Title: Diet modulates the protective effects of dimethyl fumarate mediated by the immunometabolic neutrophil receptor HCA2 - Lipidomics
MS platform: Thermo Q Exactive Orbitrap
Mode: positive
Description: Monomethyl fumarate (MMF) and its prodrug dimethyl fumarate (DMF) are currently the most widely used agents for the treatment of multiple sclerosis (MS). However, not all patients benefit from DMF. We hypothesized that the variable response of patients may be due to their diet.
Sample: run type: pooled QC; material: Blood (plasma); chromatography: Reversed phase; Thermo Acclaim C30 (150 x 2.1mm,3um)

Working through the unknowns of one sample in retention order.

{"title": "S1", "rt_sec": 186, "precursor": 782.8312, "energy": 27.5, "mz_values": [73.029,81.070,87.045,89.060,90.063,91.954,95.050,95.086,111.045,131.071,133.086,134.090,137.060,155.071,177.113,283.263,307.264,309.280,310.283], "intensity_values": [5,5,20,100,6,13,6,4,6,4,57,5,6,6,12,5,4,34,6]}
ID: Small ions: 89.060 C4H9O2+, 87.045 C4H7O2+, 73.029 C3H5O2+. Commonly read as 89.060 (polyethylene glycol unit), though other structures fit. No formula scored well. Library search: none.

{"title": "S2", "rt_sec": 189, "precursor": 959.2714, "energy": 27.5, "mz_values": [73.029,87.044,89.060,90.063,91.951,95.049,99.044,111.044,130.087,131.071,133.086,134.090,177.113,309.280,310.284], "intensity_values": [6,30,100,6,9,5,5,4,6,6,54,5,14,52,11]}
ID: Small ions: 89.060 C4H9O2+, 87.044 C4H7O2+, 73.029 C3H5O2+. Commonly read as 89.060 (polyethylene glycol unit), though other structures fit. No formula scored well. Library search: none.

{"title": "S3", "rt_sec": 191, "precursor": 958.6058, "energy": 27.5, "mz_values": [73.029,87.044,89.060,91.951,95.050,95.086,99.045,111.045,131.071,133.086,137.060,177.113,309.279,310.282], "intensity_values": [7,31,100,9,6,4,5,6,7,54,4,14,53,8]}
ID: Small ions: 89.060 C4H9O2+, 87.044 C4H7O2+, 73.029 C3H5O2+. Commonly read as 89.060 (polyethylene glycol unit), though other structures fit. No formula scored well. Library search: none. The spectrum may be mixed.

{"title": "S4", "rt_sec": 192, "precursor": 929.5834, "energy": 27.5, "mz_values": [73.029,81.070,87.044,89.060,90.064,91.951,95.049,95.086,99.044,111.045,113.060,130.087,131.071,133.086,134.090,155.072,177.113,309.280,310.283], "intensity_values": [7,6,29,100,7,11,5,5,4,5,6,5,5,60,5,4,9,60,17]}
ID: Small ions: 95.086 C7H11+, 89.060 C4H9O2+, 87.044 C4H7O2+, 81.070 C6H9+, 73.029 C3H5O2+. Commonly read as 89.060 (polyethylene glycol unit), though other structures fit. No formula scored well. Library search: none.

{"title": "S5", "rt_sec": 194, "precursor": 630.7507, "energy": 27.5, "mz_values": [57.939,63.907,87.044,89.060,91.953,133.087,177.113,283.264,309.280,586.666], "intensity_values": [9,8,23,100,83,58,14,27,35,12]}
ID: Small ions: 89.060 C4H9O2+, 87.044 C4H7O2+. Commonly read as 89.060 (polyethylene glycol unit), though other structures fit. No formula scored well. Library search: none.

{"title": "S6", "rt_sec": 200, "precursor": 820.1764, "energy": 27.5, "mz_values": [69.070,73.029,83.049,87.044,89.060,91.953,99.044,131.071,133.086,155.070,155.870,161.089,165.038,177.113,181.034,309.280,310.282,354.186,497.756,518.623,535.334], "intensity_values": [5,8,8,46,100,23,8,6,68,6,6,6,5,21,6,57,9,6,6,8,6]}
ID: Small ions: 89.060 C4H9O2+, 87.044 C4H7O2+, 73.029 C3H5O2+. Commonly read as 89.060 (polyethylene glycol unit), though other structures fit. No formula scored well. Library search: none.

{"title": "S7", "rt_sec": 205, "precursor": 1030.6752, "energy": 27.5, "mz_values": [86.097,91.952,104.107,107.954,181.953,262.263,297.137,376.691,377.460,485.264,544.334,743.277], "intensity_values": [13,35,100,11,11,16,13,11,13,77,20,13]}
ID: Ion formula probably C48H103N3NaO14P2+. Another ion of the same compound would help confirm this.
Peak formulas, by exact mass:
  86.097: C5H12N+
  104.107: C5H14NO+

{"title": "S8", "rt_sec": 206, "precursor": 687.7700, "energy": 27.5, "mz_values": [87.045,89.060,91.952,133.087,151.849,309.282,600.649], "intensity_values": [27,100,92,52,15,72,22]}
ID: Small ions: 89.060 C4H9O2+, 87.045 C4H7O2+. Commonly read as 89.060 (polyethylene glycol unit), though other structures fit. No formula scored well. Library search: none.

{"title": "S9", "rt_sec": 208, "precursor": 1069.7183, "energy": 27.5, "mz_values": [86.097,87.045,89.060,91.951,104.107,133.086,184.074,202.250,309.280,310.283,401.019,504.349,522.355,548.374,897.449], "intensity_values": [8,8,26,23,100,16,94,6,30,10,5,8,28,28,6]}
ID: Small ions: 104.107 C5H14NO+, 89.060 C4H9O2+, 87.045 C4H7O2+, 86.097 C5H12N+. Commonly read as 104.107 (choline), 89.060 (polyethylene glycol unit), though other structures fit. No formula scored well. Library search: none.

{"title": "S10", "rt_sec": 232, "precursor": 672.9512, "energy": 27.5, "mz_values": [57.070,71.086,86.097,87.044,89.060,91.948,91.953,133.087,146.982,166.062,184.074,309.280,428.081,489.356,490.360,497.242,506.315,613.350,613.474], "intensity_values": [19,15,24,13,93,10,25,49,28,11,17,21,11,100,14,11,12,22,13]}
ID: Small ions: 89.060 C4H9O2+, 87.044 C4H7O2+, 86.097 C5H12N+, 71.086 C5H11+, 57.070 C4H9+. Commonly read as 89.060 (polyethylene glycol unit), though other structures fit. No formula scored well. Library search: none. The spectrum may be mixed.

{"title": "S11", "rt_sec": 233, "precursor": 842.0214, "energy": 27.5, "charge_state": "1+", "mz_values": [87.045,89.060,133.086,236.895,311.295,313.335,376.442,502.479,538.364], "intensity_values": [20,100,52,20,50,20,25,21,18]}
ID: Small ions: 89.060 C4H9O2+, 87.045 C4H7O2+. Commonly read as 89.060 (polyethylene glycol unit), though other structures fit. No formula scored well. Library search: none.

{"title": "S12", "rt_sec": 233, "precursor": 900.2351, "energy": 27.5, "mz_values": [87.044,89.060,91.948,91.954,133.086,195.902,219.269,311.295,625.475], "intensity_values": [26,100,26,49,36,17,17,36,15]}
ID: Small ions: 89.060 C4H9O2+, 87.044 C4H7O2+. Commonly read as 89.060 (polyethylene glycol unit), though other structures fit. No formula scored well. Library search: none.

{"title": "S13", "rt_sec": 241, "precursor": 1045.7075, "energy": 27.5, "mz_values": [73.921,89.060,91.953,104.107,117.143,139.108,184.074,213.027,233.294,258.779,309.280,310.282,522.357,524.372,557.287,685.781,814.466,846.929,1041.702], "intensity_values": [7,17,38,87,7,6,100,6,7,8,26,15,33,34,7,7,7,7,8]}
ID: Small ions: 104.107 C5H14NO+, 89.060 C4H9O2+. Commonly read as 104.107 (choline), 89.060 (polyethylene glycol unit), though other structures fit. No formula scored well. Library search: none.

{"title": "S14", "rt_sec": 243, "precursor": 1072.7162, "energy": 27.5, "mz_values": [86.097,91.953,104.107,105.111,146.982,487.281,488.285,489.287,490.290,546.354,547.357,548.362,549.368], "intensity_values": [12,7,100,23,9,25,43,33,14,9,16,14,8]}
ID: Small ions: 104.107 C5H14NO+, 86.097 C5H12N+. Commonly read as 104.107 (choline), though other structures fit. No formula scored well. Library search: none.

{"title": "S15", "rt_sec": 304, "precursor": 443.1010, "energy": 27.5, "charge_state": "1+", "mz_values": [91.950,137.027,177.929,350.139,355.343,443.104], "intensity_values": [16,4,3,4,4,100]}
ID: No formula scored well. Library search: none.

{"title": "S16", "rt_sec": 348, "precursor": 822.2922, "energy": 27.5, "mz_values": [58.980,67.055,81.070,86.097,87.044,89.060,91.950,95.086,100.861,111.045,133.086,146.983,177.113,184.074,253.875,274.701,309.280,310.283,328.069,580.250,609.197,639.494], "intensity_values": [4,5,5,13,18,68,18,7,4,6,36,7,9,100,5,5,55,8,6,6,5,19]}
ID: Small ions: 95.086 C7H11+, 89.060 C4H9O2+, 87.044 C4H7O2+, 86.097 C5H12N+, 81.070 C6H9+. Commonly read as 89.060 (polyethylene glycol unit), though other structures fit. No formula scored well. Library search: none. The spectrum may be mixed.

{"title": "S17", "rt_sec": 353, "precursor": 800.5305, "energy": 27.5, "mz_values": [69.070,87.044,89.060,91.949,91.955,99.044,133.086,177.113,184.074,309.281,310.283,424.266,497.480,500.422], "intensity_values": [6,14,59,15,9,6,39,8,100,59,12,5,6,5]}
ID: Small ions: 89.060 C4H9O2+, 87.044 C4H7O2+, 69.070 C5H9+. Commonly read as 89.060 (polyethylene glycol unit), though other structures fit. No formula scored well. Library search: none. The spectrum may be mixed.

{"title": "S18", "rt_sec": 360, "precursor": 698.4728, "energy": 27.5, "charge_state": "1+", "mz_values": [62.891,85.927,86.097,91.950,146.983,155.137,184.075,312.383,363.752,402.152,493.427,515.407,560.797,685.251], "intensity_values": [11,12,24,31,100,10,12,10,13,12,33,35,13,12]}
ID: Likely the lipid PC 28:1 (C36H70NO8P, [M+Na]+). A better scan would help confirm this.
Peak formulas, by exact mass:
  86.097: C5H12N+
  146.983: C2H5NaO4P+

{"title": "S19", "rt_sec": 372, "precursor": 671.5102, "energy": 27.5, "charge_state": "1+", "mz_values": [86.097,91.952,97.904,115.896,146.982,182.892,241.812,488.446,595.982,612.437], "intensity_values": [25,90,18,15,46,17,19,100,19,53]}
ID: Likely the lipid SM 30:0;O2 (C35H73N2O6P, [M+Na]+). Another ion of the same compound would help confirm this.
Peak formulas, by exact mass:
  86.097: C5H12N+
  146.982: C2H5NaO4P+
  612.437: C32H64NNaO6P+ (C3H9N lost)

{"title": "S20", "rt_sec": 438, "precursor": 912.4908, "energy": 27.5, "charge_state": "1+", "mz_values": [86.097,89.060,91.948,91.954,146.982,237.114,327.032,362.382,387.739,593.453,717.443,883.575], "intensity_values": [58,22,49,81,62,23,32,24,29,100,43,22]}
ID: Small ions: 89.060 C4H9O2+, 86.097 C5H12N+. Commonly read as 89.060 (polyethylene glycol unit), 86.097 (leucine or isoleucine immonium), though other structures fit. No formula scored well. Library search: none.

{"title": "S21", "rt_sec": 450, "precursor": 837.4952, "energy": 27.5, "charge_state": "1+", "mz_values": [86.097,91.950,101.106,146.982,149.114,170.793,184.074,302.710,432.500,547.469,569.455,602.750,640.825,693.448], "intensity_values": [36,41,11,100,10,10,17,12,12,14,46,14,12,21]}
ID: Small ions: 101.106 C5H13N2+, 86.097 C5H12N+. No formula scored well. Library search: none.

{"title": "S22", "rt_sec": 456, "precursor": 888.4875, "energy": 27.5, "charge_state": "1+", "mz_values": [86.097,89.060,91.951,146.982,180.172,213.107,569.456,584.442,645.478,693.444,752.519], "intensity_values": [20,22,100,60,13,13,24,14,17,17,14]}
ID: Small ions: 89.060 C4H9O2+, 86.097 C5H12N+. Commonly read as 89.060 (polyethylene glycol unit), 86.097 (leucine or isoleucine immonium), though other structures fit. No formula scored well. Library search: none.
